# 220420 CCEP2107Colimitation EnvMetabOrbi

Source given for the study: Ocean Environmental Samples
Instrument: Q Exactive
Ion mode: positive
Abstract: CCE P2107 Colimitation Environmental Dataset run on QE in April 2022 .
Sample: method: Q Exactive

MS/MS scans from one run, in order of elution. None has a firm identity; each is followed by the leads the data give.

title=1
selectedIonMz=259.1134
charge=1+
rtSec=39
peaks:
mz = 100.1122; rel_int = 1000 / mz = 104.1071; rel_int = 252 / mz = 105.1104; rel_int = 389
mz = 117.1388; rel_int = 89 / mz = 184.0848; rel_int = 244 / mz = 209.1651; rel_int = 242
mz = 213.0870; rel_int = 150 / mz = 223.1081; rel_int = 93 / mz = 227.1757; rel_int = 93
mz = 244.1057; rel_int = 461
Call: Best ion formula, uncertain: C8H21NO6P+. The selected precursor is its M+1 isotope peak.

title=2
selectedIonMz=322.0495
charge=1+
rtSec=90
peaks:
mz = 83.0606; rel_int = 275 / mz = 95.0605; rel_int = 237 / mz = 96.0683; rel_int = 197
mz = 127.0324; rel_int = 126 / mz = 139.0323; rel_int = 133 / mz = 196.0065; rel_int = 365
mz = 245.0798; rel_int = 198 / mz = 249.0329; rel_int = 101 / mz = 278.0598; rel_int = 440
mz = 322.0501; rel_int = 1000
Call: Ranked ion formulas (unconfirmed): C13H12N3O5S+ 0.84. Top candidate: [M+H]+ of C13H11N3O5S. Under C13H12N3O5S+: peaks explained: 278.0598 C12H12N3O3S+, 249.0329 C11H9N2O3S+, 196.0065 C8H6NO3S+, 139.0323 C6H7N2S+, 127.0324 C5H7N2S+, 95.0605 C5H7N2+, 83.0606 C4H7N2+. Precursor loses CO2 to 278.0598.

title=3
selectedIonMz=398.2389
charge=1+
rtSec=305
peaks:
mz = 87.0442; rel_int = 392; id = C4H7O2+ / mz = 89.0598; rel_int = 337; id = C4H9O2+ / mz = 103.0391; rel_int = 1000; id = C4H7O3+
mz = 133.0860; rel_int = 273; id = C6H13O3+ / mz = 143.0705; rel_int = 200; id = C7H11O3+ / mz = 317.1393; rel_int = 250
mz = 335.1501; rel_int = 201 / mz = 345.1339; rel_int = 262 / mz = 363.1447; rel_int = 471
mz = 381.1554; rel_int = 327
Call: Tentatively C=CCOCCOCCOCCOCCOCCOCCOCC(=O)O or a related isomer (C17H32O9, [M+NH4]+). Estimated probability 0.52.
Structure candidates for C17H32O9 [M+NH4]+, most likely first: C=CCOCCOCCOCCOCCOCCOCCOCC(=O)O (37%); something else (63%)

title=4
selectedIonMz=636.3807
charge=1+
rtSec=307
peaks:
mz = 87.0443; rel_int = 116; id = C4H7O2+ / mz = 89.0599; rel_int = 599; id = C4H9O2+ from *CCOCCO / mz = 95.0492; rel_int = 16
mz = 117.0547; rel_int = 1000; id = C5H9O3+ / mz = 117.0914; rel_int = 18 / mz = 131.0703; rel_int = 28
mz = 133.0861; rel_int = 406; id = C6H13O3+ from *CCOCCOCCO / mz = 161.0813; rel_int = 93; id = C7H13O4+ / mz = 175.0972; rel_int = 16
mz = 177.1123; rel_int = 98; id = C8H17O4+ from *CCOCCOCCOCCO
Call: [M+NH4]+ of C27H54O15, probably COC(=O)COCCOCCOCCOCCOCCOCCOCCOCCOCCOCCOCCOCCO. Class: Carboxylic acids and derivatives. Estimated probability 0.73.
Structure candidates for C27H54O15 [M+NH4]+, most likely first: COC(=O)COCCOCCOCCOCCOCCOCCOCCOCCOCCOCCOCCOCCO (73%); O=C(O)CCOCCOCCOCCOCCOCCOCCOCCOCCOCCOCCOCCOCCO (6%); something else (21%)

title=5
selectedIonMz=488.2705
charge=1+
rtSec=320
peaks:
mz = 87.0442; rel_int = 23 / mz = 89.0598; rel_int = 100; id = C4H9O2+ / mz = 103.0754; rel_int = 21
mz = 117.0547; rel_int = 1000; id = C5H9O3+ / mz = 133.0860; rel_int = 71; id = C6H13O3+ / mz = 161.0811; rel_int = 108; id = C7H13O4+
mz = 375.1451; rel_int = 16 / mz = 435.1643; rel_int = 19 / mz = 453.1791; rel_int = 15
mz = 488.2719; rel_int = 36; id = C20H42NO12+ (precursor)
Call: Ion C20H42NO12+, likely [M+NH4]+ of C20H38O12; structure open. Class: Carboxylic acids and derivatives. Estimated probability 0.97.
Structure candidates for C20H38O12 [M+NH4]+, most likely first: O=C(O)CCOCCOCCOCCOCCOCCOCCOCCOCCC(=O)O (30%); COC(=O)COCCOCCOCCOCCOCCOCCOCCOCC(=O)OC (30%); something else (40%)

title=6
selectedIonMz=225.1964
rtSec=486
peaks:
mz = 107.0856; rel_int = 172; id = C8H11+ / mz = 109.0649; rel_int = 356; id = C7H9O+ / mz = 147.1169; rel_int = 190; id = C11H15+ (loss of C2H10N2O)
mz = 151.0755; rel_int = 679 / mz = 151.1119; rel_int = 200; id = C10H15O+ (loss of C3H10N2) / mz = 180.1748; rel_int = 1000; id = C12H22N+ (loss of CH3NO)
mz = 193.1240; rel_int = 171 / mz = 207.1382; rel_int = 183 / mz = 207.1575; rel_int = 465
mz = 208.1698; rel_int = 211; id = C13H22NO+ (loss of NH3)
Call: The ion is C13H25N2O+. A better scan would help confirm this. Estimated probability 0.96.

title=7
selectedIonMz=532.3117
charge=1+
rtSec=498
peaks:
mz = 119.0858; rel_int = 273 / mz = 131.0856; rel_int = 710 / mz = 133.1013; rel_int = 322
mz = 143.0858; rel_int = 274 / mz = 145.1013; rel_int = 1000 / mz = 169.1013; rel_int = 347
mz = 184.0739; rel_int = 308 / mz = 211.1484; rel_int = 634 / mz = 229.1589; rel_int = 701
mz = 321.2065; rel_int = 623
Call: Ranked ion formulas (unconfirmed): C26H46NO10+ 0.84. Under C26H46NO10+: assigned ions: 321.2065 C19H29O4+, 229.1589 C16H21O+, 211.1484 C16H19+, 169.1013 C13H13+, 145.1013 C11H13+, 143.0858 C11H11+, 133.1013 C10H13+, 131.0856 C10H11+, 119.0858 C9H11+.

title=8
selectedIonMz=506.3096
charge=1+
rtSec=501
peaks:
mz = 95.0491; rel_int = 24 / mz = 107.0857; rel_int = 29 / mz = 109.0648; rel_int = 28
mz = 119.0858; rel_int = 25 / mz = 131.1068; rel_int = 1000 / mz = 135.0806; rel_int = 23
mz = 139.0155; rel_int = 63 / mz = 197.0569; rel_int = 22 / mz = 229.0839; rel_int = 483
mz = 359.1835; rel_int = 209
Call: Ranked ion formulas (unconfirmed): C26H45NNaO7+ 0.12. Low-mass fragments fit 131.1068 C7H15O2+.

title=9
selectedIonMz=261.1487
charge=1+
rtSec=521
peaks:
mz = 148.1203; rel_int = 89 / mz = 149.0963; rel_int = 119; id = C10H13O+ / mz = 166.1310; rel_int = 115
mz = 177.0912; rel_int = 204; id = C11H13O2+ (loss of C5H8O) / mz = 187.1120; rel_int = 255; id = C13H15O+ (loss of C3H6O2) / mz = 194.1259; rel_int = 400
mz = 201.1276; rel_int = 185; id = C14H17O+ (loss of C2H4O2) / mz = 205.0862; rel_int = 303; id = C12H13O3+ (loss of C4H8) / mz = 226.1522; rel_int = 302
mz = 261.1490; rel_int = 1000; id = C16H21O3+ (precursor)
Call: The ion is C16H21O3+. Estimated probability 1.00.

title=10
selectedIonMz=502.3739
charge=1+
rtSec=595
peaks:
mz = 81.0702; rel_int = 87; id = C6H9+ / mz = 93.0701; rel_int = 67; id = C7H9+ / mz = 95.0857; rel_int = 100; id = C7H11+
mz = 107.0856; rel_int = 69; id = C8H11+ / mz = 121.1014; rel_int = 68; id = C9H13+ / mz = 135.0807; rel_int = 98; id = C9H11O+
mz = 285.2428; rel_int = 269; id = C17H33O3+ / mz = 347.1281; rel_int = 75 / mz = 435.1436; rel_int = 78
mz = 502.3745; rel_int = 1000; id = C27H52NO7+ (precursor)
Call: Best ion formula, uncertain: C27H52NO7+. This spectrum alone may not be enough to confirm it. Estimated probability 0.77.
Structure candidates for C27H48O7 [M+NH4]+, most likely first: COCCOCCOCCOCCOCCOCCOc1ccc(C(C)(C)CC(C)(C)C)cc1 (in silico) (14%); CCCCCCCCc1ccc(OCCOCCOCCOCCOCCOCCOC)cc1 (5%); something else (81%)

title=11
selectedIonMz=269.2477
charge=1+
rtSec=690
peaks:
mz = 81.0700; rel_int = 656; id = C6H9+ / mz = 83.0857; rel_int = 557; id = C6H11+ / mz = 95.0856; rel_int = 495; id = C7H11+
mz = 97.1013; rel_int = 506; id = C7H13+ / mz = 107.0855; rel_int = 353; id = C8H11+ / mz = 121.1012; rel_int = 620; id = C9H13+
mz = 135.1168; rel_int = 675; id = C10H15+ / mz = 149.1326; rel_int = 468 / mz = 219.2111; rel_int = 1000; id = C16H27+ (loss of CH6O2)
mz = 237.2213; rel_int = 670; id = C16H29O+ (loss of CH4O)
Call: The ion is C17H33O2+. Estimated probability 1.00.
